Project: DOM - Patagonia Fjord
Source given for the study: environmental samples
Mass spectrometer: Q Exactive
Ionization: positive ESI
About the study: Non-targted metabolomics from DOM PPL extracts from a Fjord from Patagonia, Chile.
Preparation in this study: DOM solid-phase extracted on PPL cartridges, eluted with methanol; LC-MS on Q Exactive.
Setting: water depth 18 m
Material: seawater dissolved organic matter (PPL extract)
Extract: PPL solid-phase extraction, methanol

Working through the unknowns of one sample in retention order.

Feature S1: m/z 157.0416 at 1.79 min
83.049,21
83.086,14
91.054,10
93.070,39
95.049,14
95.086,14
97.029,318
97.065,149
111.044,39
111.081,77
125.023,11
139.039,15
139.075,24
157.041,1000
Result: Fragments with one fitting formula: 97.065 C6H9O+, 93.070 C7H9+, 83.049 C5H7O+. No confident formula. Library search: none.

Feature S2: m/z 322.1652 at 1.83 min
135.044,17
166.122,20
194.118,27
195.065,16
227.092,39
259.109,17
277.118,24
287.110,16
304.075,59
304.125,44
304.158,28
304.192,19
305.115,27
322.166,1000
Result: Best ion formula, uncertain: C17H24NO5+.

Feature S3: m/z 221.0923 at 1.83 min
97.065,75 [C6H9O+ (loss of C5H4N2O2)]
99.044,59 [C5H7O2+ (loss of C6H6N2O)]
127.076,53 [C7H11O2+ (loss of C4H2N2O)]
130.065,188 [C9H8N+ (loss of C2H5NO3)]
132.044,78 [C8H6NO+ (loss of C3H7NO2)]
157.076,84 [C10H9N2+ (loss of CH2O2 + H2O)]
158.060,359 [C10H8NO+ (loss of CH5NO2)]
161.096,74
175.087,1000 [C10H11N2O+ (loss of CH2O2)]
178.099,56
179.106,91
203.082,245 [C11H11N2O2+ (loss of H2O)]
203.119,71
221.092,491 [C11H13N2O3+ (precursor)]
Result: [M+H]+ of C11H12N2O3; best candidate, uncertain: Oxindolylalanine, NC(CC1C(=O)Nc2ccccc21)C(=O)O. (p = 0.60).
Possible structures for C11H12N2O3 [M+H]+ (probability): 0.60 Oxindolylalanine, NC(CC1C(=O)Nc2ccccc21)C(=O)O | 0.04 O=C(O)C1CC2c3ccccc3NOC2N1 | 0.04 2-(3-amino-2-oxo-3,4-dihydro-1H-quinolin-4-yl)acetic acid, NC1C(=O)Nc2ccccc2C1CC(=O)O | 0.03 O=C(O)C1CC2(O)c3ccccc3NC2N1 | 0.29 something else

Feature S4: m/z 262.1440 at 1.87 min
86.096,12 [C5H12N+ (loss of C10H8O3)]
136.062,38
167.070,10 [C9H11O3+ (loss of C6H9N)]
181.086,11 [C10H13O3+ (loss of C5H7N)]
192.102,9 [C11H14NO2+ (loss of C4H6O)]
200.143,9 [C14H18N+ (loss of CH2O3)]
202.123,10 [C13H16NO+ (loss of C2H4O2)]
209.081,10
216.102,11 [C13H14NO2+ (loss of C2H6O)]
216.139,10 [C14H18NO+ (loss of CH2O2)]
227.093,14
244.097,9
244.133,31 [C15H18NO2+ (loss of H2O)]
262.144,1000 [C15H20NO3+ (precursor)]
Result: Composition C15H20NO3+; not identified further. (p = 0.98)

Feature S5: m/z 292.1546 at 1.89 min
97.065,14 [C6H9O+ (loss of C10H13NO3)]
99.044,11 [C5H7O2+ (loss of C11H15NO2)]
228.139,13 [C15H18NO+ (loss of CH2O2 + H2O)]
230.155,11 [C15H20NO+ (loss of CH2O3)]
232.134,13 [C14H18NO2+ (loss of C2H4O2)]
239.091,16
246.113,10 [C14H16NO3+ (loss of C2H6O)]
246.149,17 [C15H20NO2+ (loss of CH2O2)]
257.101,11
274.110,22
274.146,34
275.104,11
275.140,14
292.155,1000 [C16H22NO4+ (precursor)]
Result: Composition C16H22NO4+; not identified further. (p = 0.91)

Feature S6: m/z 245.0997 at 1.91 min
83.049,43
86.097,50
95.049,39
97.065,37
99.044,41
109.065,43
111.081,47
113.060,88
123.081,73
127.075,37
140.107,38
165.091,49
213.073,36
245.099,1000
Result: Losses from the precursor: CH4O to 213.073. Fragments with one fitting formula: 140.107 C8H14NO+, 109.065 C7H9O+, 95.049 C6H7O+, 86.097 C5H12N+, 83.049 C5H7O+. No confident formula. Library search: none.

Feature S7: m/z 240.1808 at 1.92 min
86.097,55
89.060,562 [C4H9O2+ (loss of C6H17NO3)]
99.044,56 [C5H7O2+ (loss of C5H19NO3)]
133.086,344
142.086,77
151.097,50 [C6H15O4+ (loss of C4H11NO)]
154.123,171 [C9H16NO+ (loss of CH10O4)]
159.066,67
177.113,70 [C8H17O4+ (loss of C2H9NO)]
180.138,213
195.123,1000 [C8H19O5+ (loss of C2H7N)]
222.076,69
222.112,66
222.149,258
Result: Likely formula C10H22O5 ([M+NH4]+, ion C10H26NO5+). Likely class: Organooxygen compounds. (p = 0.89).
Possible structures for C10H22O5 [M+NH4]+ (probability): 0.43 3,6,9,12-Tetraoxatetradecan-1-ol, CCOCCOCCOCCOCCO | 0.57 something else

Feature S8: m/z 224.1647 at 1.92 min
109.065,126 [C7H9O+ (loss of C6H13NO)]
110.096,19 [C7H12N+ (loss of C6H10O2)]
127.039,36
146.097,41 [C10H12N+ (loss of C3H10O2)]
151.075,212 [C9H11O2+ (loss of C4H11N)]
164.107,38 [C10H14NO+ (loss of C3H8O)]
175.060,19
178.085,24
178.122,19 [C11H16NO+ (loss of C2H6O)]
206.081,69
206.117,165
206.152,27
209.091,37
224.164,1000 [C13H22NO2+ (precursor)]
Result: Best ion formula, uncertain: C13H22NO2+. (p = 0.82).
Possible structures for C13H21NO2 [M+H]+ (probability): 0.15 CCCCNCCc1ccc(O)c(OC)c1 | 0.85 something else
